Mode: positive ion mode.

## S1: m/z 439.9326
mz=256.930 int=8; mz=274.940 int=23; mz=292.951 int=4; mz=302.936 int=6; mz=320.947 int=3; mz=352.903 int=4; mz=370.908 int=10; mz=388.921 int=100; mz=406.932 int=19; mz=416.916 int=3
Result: Likely inorganic or metal-containing ion. (p = 0.80). Observed at 103 s.

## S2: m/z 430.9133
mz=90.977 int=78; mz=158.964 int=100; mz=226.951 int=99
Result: Likely inorganic or metal-containing ion. (p = 0.80). Observed at 106 s.

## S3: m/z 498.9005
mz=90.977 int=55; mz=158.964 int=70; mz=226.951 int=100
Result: Reads as salt cluster ion (C7H3O10F6Na6+). (p = 0.96). Observed at 106 s.

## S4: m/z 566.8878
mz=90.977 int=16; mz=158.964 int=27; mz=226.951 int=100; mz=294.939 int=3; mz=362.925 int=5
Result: Likely inorganic or metal-containing ion. (p = 0.80). Observed at 106 s.

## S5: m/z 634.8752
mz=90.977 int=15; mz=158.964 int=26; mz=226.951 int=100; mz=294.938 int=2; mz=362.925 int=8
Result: Likely inorganic or metal-containing ion. (p = 0.80). Observed at 106 s.

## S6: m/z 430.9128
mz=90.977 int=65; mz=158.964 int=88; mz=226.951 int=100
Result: Likely inorganic or metal-containing ion. (p = 0.80). Observed at 108 s.

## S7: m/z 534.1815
mz=59.061 int=3; mz=69.972 int=3; mz=85.029 int=10 C4H5O2+; mz=97.029 int=4; mz=121.948 int=3; mz=127.039 int=6 C6H7O3+; mz=129.019 int=3; mz=132.036 int=3; mz=145.049 int=5 C6H9O4+; mz=151.038 int=3; mz=177.055 int=4 C10H9O3+; mz=191.071 int=3; mz=219.065 int=11 C12H11O4+; mz=336.983 int=4; mz=337.020 int=5; mz=337.091 int=100 C16H17O8+; mz=413.702 int=3; mz=510.050 int=3
Result: Tentative composition C22H32NO14+. (p = 0.66). Observed at 117 s.

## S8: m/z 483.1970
mz=50.019 int=4; mz=267.113 int=16; mz=285.123 int=77 C16H17N2O3+; mz=303.134 int=100 C16H19N2O4+; mz=321.138 int=17; mz=336.980 int=13; mz=337.015 int=10; mz=446.866 int=5
Result: Likely formula C22H30N2O10 ([M+H]+, ion C22H31N2O10+). A better scan would help confirm this. (p = 0.83). Observed at 117 s.

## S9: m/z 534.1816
mz=85.029 int=10 C4H5O2+; mz=99.044 int=2; mz=127.039 int=4; mz=145.049 int=6 C6H9O4+; mz=177.054 int=3; mz=191.069 int=4; mz=219.065 int=11 C12H11O4+; mz=221.040 int=2; mz=229.085 int=3; mz=257.079 int=2; mz=291.086 int=3; mz=309.097 int=3; mz=336.990 int=3; mz=337.091 int=100 C16H17O8+; mz=414.456 int=2
Result: Tentative composition C22H32NO14+. (p = 0.66). Observed at 118 s.

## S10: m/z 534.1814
mz=85.029 int=12 C4H5O2+; mz=97.029 int=4; mz=127.039 int=3; mz=145.049 int=6 C6H9O4+; mz=147.821 int=2; mz=177.055 int=2; mz=191.070 int=4; mz=217.047 int=2; mz=219.065 int=13 C12H11O4+; mz=273.075 int=3; mz=291.087 int=2; mz=336.975 int=3; mz=337.014 int=6; mz=337.091 int=100 C16H17O8+
Result: Tentative composition C22H32NO14+. (p = 0.66). Observed at 120 s.

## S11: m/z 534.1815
mz=85.029 int=11 C4H5O2+; mz=97.029 int=3; mz=127.039 int=5 C6H7O3+; mz=145.050 int=6 C6H9O4+; mz=177.054 int=5 C10H9O3+; mz=180.086 int=2; mz=191.069 int=3; mz=219.064 int=10; mz=231.065 int=2; mz=257.081 int=2; mz=273.076 int=2; mz=291.086 int=3; mz=305.339 int=2; mz=309.096 int=4; mz=319.080 int=4; mz=336.984 int=3; mz=337.021 int=5; mz=337.091 int=100 C16H17O8+; mz=355.102 int=3; mz=427.168 int=3
Result: Tentative composition C22H32NO14+. (p = 0.66). Observed at 121 s.

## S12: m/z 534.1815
mz=85.029 int=11 C4H5O2+; mz=91.039 int=2; mz=127.039 int=4; mz=145.049 int=5 C6H9O4+; mz=180.087 int=2; mz=191.070 int=4; mz=219.065 int=10 C12H11O4+; mz=229.086 int=4; mz=231.065 int=3; mz=257.078 int=3; mz=291.086 int=2; mz=309.095 int=3; mz=319.078 int=2; mz=337.091 int=100 C16H17O8+
Result: Tentative composition C22H32NO14+. (p = 0.66). Observed at 124 s.

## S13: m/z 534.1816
mz=54.934 int=5; mz=85.029 int=9 C4H5O2+; mz=145.049 int=8 C6H9O4+; mz=163.197 int=6; mz=166.042 int=5; mz=219.066 int=11 C12H11O4+; mz=240.291 int=6; mz=294.149 int=6 C19H20NO2+; mz=336.968 int=16 C9H5O14+; mz=337.008 int=12; mz=337.091 int=100 C16H17O8+; mz=427.159 int=10 C20H27O10+
Result: Tentative composition C22H32NO14+. (p = 0.66). Observed at 126 s.

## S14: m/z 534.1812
mz=75.958 int=3; mz=85.029 int=12 C4H5O2+; mz=86.949 int=2; mz=95.012 int=3; mz=97.029 int=4; mz=127.039 int=7 C6H7O3+; mz=145.049 int=5 C6H9O4+; mz=177.054 int=4; mz=191.070 int=3; mz=219.065 int=11 C12H11O4+; mz=306.884 int=3; mz=309.796 int=3; mz=336.932 int=5; mz=336.968 int=4 C9H5O14+; mz=337.050 int=6; mz=337.091 int=100 C16H17O8+; mz=337.127 int=4; mz=427.139 int=4
Result: Tentative composition C22H32NO14+. (p = 0.66). Observed at 195 s.

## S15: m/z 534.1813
mz=85.029 int=12 C4H5O2+; mz=97.029 int=3; mz=127.039 int=3; mz=145.049 int=6 C6H9O4+; mz=177.055 int=4; mz=191.070 int=4 C11H11O3+; mz=195.065 int=2; mz=215.071 int=2; mz=219.065 int=13 C12H11O4+; mz=229.086 int=4; mz=231.065 int=4; mz=257.080 int=2; mz=273.075 int=2; mz=291.086 int=4; mz=309.097 int=3; mz=337.091 int=100 C16H17O8+
Result: Tentative composition C22H32NO14+. (p = 0.66). Observed at 196 s.

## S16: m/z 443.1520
mz=51.953 int=2; mz=165.969 int=2; mz=185.109 int=3; mz=203.053 int=4 C6H12NaO6+; mz=263.090 int=21 C12H16NaO5+; mz=263.801 int=3; mz=281.100 int=28 C12H18NaO6+; mz=336.943 int=6; mz=336.984 int=6; mz=427.132 int=4; mz=443.151 int=100 precursor
Result: Likely formula C18H28O11 ([M+Na]+, ion C18H28NaO11+). (p = 0.84). Observed at 203 s.
Structure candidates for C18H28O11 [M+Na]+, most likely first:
  COC(=O)C1=COC(OC)C2C(C)OC(OC3OC(CO)C(O)C(O)C3O)CC12 0.39
  other 0.61

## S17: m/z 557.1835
mz=265.768 int=4; mz=293.136 int=4 C14H22NaO5+; mz=363.105 int=10 C16H20NaO8+; mz=395.130 int=59 C17H24NaO9+; mz=405.785 int=4; mz=421.781 int=4; mz=434.171 int=5; mz=557.182 int=100 precursor
Result: Tentative composition C23H34NaO14+. (p = 0.71). Observed at 205 s.

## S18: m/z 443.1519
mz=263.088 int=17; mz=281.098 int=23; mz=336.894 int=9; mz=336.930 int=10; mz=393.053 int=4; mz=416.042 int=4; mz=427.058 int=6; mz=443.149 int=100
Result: Neutral losses: C6H10O5 to 281.098, C6H12O6 to 263.088. Observed at 207 s.

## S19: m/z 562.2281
mz=63.902 int=2; mz=137.060 int=3 C8H9O2+; mz=289.083 int=5; mz=304.278 int=3; mz=321.111 int=9 C20H17O4+; mz=370.164 int=12 C21H24NO5+; mz=382.164 int=67 C22H24NO5+; mz=400.175 int=16 C22H26NO6+; mz=532.218 int=6 C27H34NO10+ loss of CH2O; mz=544.215 int=16; mz=562.228 int=100 precursor
Result: Likely formula C28H35NO11 ([M+H]+, ion C28H36NO11+). (p = 0.89). Observed at 208 s.

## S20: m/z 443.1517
mz=76.025 int=2; mz=86.885 int=3; mz=104.024 int=2; mz=263.089 int=20 C12H16NaO5+; mz=281.099 int=26 C12H18NaO6+; mz=336.900 int=4; mz=336.935 int=5; mz=336.988 int=2; mz=443.151 int=100 precursor
Result: Likely formula C18H28O11 ([M+Na]+, ion C18H28NaO11+). A better scan would help confirm this. (p = 0.92). Observed at 209 s.
Structure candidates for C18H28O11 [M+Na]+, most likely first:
  COC(=O)C1=COC(OC2OC(CO)C(O)C(O)C2O)C2C(C)(O)CC(O)C12C (in silico) 0.08
  COC(=O)C1=C2CC(O)C(C)C2C(OC2OC(CO)C(O)C(O)C2O)OC1OC 0.04
  other 0.88

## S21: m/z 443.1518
mz=52.997 int=1; mz=74.002 int=1; mz=145.963 int=2; mz=263.088 int=28 C12H16NaO5+; mz=281.099 int=23 C12H18NaO6+; mz=443.151 int=100 precursor
Result: Tentative composition C18H28NaO11+. (p = 0.81). Observed at 210 s.

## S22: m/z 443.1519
mz=52.951 int=1; mz=63.080 int=1; mz=99.929 int=1; mz=168.208 int=1; mz=201.235 int=1; mz=203.051 int=1; mz=263.089 int=33 C12H16NaO5+; mz=281.099 int=29 C12H18NaO6+; mz=295.049 int=2; mz=336.809 int=1; mz=336.849 int=3; mz=336.910 int=2; mz=387.864 int=1; mz=425.141 int=3 C18H26NaO10+ loss of H2O; mz=426.966 int=2; mz=443.151 int=100 precursor
Result: [M+Na]+ of C18H28O11; a weak lead is COC(=O)C1=COC(OC2OC(CO)C(O)C(O)C2O)C2C(C)OC(OC)CC12 or something close to it. A better scan would help confirm this. (p = 0.63). Observed at 210 s.
Structure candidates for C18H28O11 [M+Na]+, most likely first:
  COC(=O)C1=COC(OC2OC(CO)C(O)C(O)C2O)C2C(C)OC(OC)CC12 0.63
  COC(=O)C1=C2CC(O)C(C)C2C(OC2OC(CO)C(O)C(O)C2O)OC1OC 0.05
  other 0.32

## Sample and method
Source: Notocactus
Mass spectrometer: Orbitrap Fusion
Setting: botanical garden, adult live plants
Material: stem
Study: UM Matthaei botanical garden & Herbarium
